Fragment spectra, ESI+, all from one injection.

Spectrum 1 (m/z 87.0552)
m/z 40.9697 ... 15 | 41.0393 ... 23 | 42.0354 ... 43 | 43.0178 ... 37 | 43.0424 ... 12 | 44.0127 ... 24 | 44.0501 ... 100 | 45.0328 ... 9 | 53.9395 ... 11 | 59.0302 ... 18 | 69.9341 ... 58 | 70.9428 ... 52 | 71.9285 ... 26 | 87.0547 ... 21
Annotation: Ion C3H7N2O+, likely [M+H]+ of C3H6N2O; structure open.

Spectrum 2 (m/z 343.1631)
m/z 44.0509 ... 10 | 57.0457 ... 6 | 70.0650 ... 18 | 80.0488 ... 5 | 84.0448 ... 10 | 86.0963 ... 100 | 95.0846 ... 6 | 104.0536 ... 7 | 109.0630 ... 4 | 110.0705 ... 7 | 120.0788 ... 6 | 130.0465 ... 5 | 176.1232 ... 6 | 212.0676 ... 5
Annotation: Fragments with one fitting formula: 86.0963 C5H12N+, 70.0650 C4H8N+. Commonly read as 86.0963 (leucine or isoleucine immonium), 70.0650 (proline immonium), though other structures fit.

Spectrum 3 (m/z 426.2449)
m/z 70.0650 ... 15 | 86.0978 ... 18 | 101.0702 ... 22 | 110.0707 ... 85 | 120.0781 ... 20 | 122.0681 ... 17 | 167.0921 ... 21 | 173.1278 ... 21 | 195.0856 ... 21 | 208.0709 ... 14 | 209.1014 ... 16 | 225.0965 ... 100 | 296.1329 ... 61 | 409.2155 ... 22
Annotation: Formula candidates: C17H36N3O9+, score 0.10. Fragments with one fitting formula: 173.1278 C8H17N2O2+, 167.0921 C7H11N4O+, 110.0707 C5H8N3+, 70.0650 C4H8N+. Commonly read as 110.0707 (histidine immonium), 70.0650 (proline immonium), though other structures fit.

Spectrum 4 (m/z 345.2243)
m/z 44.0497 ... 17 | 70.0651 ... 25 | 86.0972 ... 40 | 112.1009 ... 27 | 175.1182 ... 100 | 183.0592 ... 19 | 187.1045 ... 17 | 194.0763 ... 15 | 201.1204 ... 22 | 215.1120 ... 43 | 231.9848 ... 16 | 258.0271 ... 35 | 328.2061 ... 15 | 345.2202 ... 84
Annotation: Fragments with one fitting formula: 70.0651 C4H8N+, 44.0497 C2H6N+. Commonly read as 70.0651 (proline immonium), though other structures fit.

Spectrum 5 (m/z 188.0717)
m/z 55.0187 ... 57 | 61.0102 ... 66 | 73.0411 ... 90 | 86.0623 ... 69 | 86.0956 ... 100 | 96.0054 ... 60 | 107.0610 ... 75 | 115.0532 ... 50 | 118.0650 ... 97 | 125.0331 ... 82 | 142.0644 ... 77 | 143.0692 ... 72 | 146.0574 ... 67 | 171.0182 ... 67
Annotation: Fragments with one fitting formula: 118.0650 C8H8N+.

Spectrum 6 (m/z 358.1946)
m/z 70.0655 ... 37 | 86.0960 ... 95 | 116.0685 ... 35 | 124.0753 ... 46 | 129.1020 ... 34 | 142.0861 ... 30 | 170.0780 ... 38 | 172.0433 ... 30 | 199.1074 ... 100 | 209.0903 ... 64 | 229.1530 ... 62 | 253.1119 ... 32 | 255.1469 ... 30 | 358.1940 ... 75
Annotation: Fragments with one fitting formula: 142.0861 C7H12NO2+, 129.1020 C6H13N2O+, 124.0753 C7H10NO+, 86.0960 C5H12N+, 70.0655 C4H8N+. Commonly read as 86.0960 (leucine or isoleucine immonium), 70.0655 (proline immonium), though other structures fit.

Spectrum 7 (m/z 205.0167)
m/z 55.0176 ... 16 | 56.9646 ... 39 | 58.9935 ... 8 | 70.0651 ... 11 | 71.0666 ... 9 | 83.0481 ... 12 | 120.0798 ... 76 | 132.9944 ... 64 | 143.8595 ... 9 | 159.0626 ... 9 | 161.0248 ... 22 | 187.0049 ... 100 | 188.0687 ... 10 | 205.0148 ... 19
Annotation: Neutral losses: H2O to 187.0049. Fragments with one fitting formula: 55.0176 C3H3O+.

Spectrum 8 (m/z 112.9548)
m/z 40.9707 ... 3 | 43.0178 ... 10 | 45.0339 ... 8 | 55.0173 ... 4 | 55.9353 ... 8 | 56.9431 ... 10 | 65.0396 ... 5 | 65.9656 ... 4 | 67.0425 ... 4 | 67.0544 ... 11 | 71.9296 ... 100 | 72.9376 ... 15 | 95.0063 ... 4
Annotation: Likely inorganic or metal-containing ion.

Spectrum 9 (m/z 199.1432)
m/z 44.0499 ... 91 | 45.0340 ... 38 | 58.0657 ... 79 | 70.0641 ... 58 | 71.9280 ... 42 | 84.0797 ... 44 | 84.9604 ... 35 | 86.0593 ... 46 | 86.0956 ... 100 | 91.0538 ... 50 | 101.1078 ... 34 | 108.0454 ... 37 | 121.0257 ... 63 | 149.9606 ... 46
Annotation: Fragments with one fitting formula: 44.0499 C2H6N+.

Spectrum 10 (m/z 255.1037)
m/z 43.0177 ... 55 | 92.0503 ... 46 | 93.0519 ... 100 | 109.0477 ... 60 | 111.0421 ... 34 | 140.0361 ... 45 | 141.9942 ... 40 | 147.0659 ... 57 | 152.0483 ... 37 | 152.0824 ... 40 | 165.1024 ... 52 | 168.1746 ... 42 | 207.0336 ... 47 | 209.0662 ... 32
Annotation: Neutral losses: C6H10O5 to 93.0519. Fragments with one fitting formula: 43.0177 C2H3O+.

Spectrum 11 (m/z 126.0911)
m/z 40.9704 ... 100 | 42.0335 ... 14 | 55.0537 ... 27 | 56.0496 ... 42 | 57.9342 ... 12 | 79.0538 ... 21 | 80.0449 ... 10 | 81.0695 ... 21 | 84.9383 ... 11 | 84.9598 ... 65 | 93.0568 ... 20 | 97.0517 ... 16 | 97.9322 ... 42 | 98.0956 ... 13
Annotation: Best ion formula, uncertain: C7H12NO+. Some main peaks are unassigned, so the spectrum may be mixed.

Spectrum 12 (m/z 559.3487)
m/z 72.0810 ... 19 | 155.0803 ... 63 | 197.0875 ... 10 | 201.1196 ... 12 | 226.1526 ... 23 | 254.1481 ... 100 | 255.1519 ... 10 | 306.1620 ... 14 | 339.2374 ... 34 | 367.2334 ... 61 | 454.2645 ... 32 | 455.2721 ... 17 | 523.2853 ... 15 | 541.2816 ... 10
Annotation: Fragments with one fitting formula: 72.0810 C4H10N+.

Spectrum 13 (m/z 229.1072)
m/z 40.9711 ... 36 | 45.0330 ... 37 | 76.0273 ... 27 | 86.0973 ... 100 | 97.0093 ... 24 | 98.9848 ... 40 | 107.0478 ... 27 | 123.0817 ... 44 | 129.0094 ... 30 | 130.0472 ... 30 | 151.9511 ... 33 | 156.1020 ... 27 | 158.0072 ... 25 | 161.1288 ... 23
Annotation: Fragments with one fitting formula: 156.1020 C8H14NO2+, 45.0330 C2H5O+.

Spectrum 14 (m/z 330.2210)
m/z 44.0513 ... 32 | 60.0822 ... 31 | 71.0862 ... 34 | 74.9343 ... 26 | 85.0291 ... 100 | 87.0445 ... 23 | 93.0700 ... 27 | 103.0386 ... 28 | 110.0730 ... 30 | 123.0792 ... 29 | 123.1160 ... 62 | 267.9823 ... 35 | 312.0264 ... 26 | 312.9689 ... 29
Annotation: Fragments with one fitting formula: 103.0386 C4H7O3+, 93.0700 C7H9+.

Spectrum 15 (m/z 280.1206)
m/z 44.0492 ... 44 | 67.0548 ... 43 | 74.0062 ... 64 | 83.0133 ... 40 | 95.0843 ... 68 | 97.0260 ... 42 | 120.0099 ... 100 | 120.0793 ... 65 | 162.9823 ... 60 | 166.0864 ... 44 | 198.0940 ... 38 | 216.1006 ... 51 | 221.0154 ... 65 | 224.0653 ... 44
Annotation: Fragments with one fitting formula: 44.0492 C2H6N+.

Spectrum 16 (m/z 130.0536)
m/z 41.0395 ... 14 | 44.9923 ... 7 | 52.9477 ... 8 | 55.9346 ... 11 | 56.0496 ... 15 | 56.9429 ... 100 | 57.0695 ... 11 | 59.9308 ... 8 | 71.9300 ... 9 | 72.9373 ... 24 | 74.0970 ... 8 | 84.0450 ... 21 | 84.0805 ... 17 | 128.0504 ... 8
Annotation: Fragments with one fitting formula: 57.0695 C4H9+.

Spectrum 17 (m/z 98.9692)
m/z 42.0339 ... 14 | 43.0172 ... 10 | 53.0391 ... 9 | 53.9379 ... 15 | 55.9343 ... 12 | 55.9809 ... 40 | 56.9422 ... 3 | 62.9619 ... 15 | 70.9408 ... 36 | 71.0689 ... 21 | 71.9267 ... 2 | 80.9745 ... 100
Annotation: Likely inorganic or metal-containing ion.

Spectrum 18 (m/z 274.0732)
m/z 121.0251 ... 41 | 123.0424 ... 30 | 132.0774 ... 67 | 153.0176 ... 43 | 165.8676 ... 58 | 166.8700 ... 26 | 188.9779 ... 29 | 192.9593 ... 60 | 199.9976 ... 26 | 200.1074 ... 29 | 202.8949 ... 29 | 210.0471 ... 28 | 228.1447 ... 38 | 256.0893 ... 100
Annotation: No confident match or formula.

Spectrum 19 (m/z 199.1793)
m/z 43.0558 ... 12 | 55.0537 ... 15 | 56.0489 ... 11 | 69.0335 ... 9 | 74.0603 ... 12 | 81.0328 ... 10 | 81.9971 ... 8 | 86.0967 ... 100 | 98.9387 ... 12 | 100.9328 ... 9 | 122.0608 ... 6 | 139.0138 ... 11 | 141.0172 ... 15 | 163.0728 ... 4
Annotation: Fragments with one fitting formula: 86.0967 C5H12N+, 74.0603 C3H8NO+, 69.0335 C4H5O+, 56.0489 C3H6N+, 55.0537 C4H7+. Commonly read as 86.0967 (leucine or isoleucine immonium), though other structures fit.

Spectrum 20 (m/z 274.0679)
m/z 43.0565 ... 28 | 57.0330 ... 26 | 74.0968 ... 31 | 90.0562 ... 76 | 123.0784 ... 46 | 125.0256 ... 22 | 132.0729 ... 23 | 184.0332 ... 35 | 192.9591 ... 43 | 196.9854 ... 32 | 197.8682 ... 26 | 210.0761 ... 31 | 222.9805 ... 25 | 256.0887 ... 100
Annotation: Fragments with one fitting formula: 74.0968 C4H12N+, 57.0330 C3H5O+.

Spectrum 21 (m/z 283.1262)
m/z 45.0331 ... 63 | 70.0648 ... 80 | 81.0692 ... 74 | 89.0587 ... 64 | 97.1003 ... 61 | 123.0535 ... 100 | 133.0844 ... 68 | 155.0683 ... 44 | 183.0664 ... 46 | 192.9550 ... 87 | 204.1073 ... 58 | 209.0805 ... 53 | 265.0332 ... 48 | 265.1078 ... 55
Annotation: Best ion formula, uncertain: C11H20N2NaO5+. The call may need more than this one scan.

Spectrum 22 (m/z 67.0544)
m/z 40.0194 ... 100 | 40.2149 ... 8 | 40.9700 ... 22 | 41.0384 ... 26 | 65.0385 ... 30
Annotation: Best ion formula, uncertain: C5H7+. This scan alone may not settle the call. Some main peaks are unassigned, so the spectrum may be mixed.

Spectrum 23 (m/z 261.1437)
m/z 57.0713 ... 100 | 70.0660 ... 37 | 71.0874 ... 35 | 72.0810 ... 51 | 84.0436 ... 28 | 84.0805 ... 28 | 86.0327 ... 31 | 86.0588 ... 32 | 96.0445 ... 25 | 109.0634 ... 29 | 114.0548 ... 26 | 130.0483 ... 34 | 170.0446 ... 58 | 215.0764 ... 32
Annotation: Fragments with one fitting formula: 114.0548 C5H8NO2+, 96.0445 C5H6NO+, 84.0805 C5H10N+, 72.0810 C4H10N+. Commonly read as 84.0805 (lysine or pipecolate immonium), though other structures fit.

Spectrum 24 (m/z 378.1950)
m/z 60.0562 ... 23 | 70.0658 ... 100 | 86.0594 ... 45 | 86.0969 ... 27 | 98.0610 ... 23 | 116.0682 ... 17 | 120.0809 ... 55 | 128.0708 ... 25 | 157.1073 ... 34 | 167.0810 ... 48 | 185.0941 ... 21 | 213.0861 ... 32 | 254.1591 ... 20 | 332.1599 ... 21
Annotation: Fragments with one fitting formula: 167.0810 C8H11N2O2+, 128.0708 C6H10NO2+, 120.0809 C8H10N+, 86.0594 C4H8NO+. Commonly read as 120.0809 (phenylalanine immonium), though other structures fit.

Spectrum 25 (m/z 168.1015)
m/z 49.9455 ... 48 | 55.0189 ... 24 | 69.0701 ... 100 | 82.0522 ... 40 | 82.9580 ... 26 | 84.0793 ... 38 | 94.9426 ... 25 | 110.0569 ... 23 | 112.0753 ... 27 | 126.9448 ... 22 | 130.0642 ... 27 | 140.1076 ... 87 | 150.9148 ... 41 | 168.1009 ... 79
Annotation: Best ion formula, uncertain: C9H14NO2+.

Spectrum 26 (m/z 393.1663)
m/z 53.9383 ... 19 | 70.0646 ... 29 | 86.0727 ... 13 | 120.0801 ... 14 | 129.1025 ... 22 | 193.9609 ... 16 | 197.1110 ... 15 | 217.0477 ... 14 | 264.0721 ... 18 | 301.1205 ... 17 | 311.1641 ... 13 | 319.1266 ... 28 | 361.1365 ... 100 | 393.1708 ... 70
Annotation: Fragments with one fitting formula: 129.1025 C6H13N2O+, 120.0801 C8H10N+, 70.0646 C4H8N+. Commonly read as 70.0646 (proline immonium), though other structures fit.

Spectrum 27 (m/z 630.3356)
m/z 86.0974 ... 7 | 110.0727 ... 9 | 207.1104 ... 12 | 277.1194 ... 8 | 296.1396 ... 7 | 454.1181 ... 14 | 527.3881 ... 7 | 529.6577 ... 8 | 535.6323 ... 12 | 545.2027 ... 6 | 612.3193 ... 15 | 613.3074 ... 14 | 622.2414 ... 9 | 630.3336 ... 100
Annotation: Neutral losses: NH3 to 613.3074.

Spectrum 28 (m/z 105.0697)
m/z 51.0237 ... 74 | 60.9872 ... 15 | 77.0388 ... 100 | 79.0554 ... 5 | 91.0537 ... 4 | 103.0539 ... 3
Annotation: Best ion formula, uncertain: C8H9+. The call may need more than this one scan.

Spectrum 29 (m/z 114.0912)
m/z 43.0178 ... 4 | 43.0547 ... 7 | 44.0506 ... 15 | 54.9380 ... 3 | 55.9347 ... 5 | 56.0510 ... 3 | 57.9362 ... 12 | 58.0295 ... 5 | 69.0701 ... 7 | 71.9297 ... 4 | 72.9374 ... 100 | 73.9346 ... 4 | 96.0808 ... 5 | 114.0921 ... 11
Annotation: Best ion formula, uncertain: C6H12NO+. The call may need more than this one scan. Some main peaks are unassigned, so the spectrum may be mixed.

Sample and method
Species: Homo sapiens
Instrument: 6545 Q-TOF LC/MS
Study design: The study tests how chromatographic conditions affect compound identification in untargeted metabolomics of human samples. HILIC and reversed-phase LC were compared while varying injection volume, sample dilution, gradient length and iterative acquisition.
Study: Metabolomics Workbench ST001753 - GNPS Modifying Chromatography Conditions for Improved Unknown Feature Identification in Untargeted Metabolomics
